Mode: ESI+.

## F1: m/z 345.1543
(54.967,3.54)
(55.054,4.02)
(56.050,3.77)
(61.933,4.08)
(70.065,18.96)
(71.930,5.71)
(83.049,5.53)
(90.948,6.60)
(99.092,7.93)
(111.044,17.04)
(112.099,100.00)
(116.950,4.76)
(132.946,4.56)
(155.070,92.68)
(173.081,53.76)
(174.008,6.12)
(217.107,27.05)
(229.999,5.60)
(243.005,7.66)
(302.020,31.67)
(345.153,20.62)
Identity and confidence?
The ion at 173.081 would be the monomer if this is a proton-bound dimer. By mass alone: 173.081 C8H13O4+, 155.070 C8H11O3+, 111.044 C6H7O2+, 99.092 C5H11N2+, 83.049 C5H7O+, 70.065 C4H8N+. Commonly read as 70.065 (proline immonium), though other structures fit. RT = 209 s

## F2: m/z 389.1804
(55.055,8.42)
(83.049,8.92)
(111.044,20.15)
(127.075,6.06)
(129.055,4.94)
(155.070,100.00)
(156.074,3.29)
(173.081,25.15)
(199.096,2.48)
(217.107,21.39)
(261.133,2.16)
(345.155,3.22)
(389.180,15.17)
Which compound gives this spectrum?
Tentatively 1,4,7,14,17-pentaoxacyclotricosane-8,13,18,23-tetrone, O=C1CCCCC(=O)OCCOC(=O)CCCCC(=O)OCCOCCO1 (C18H28O9, [M+H]+). (p = 0.64). RT = 211 s.
Fragment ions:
- 55.055 = C4H7+
- 83.049 = C5H7O+
- 111.044 = C6H7O2+
- 127.075 = C7H11O2+
- 129.055 = C6H9O3+
- 155.070 = C8H11O3+
- 173.081 = C8H13O4+
- 217.107 = C10H17O5+
- 389.180 = C18H29O9+ precursor
Structure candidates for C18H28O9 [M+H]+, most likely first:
- 1,4,7,14,17-pentaoxacyclotricosane-8,13,18,23-tetrone, O=C1CCCCC(=O)OCCOC(=O)CCCCC(=O)OCCOCCO1, p=0.64
- other, p=0.36

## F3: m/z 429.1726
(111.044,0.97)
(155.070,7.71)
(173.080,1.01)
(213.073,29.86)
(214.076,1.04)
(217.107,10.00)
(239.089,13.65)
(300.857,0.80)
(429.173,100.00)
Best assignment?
Tentative formulas, best first: C18H30NaO10+ (score 0.77, explains 85%). The first would be C18H30O10 as [M+Na]+. Assuming C18H30NaO10+: fragment formulas: 239.089 C10H16NaO5+, 217.107 C10H17O5+, 213.073 C8H14NaO5+, 155.070 C8H11O3+. RT = 212 s

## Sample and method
Organism or sample type: Homo sapiens
Instrument: Q Exactive
Material: blood plasma
Time: Visit1
Clinical group: sleep deprivation
Extract: methanol-water (4:1)
Method: C18 positive mode Q Exactive
Sampling clock time: 11:15
Title: ONR Primary - Human-Plasma
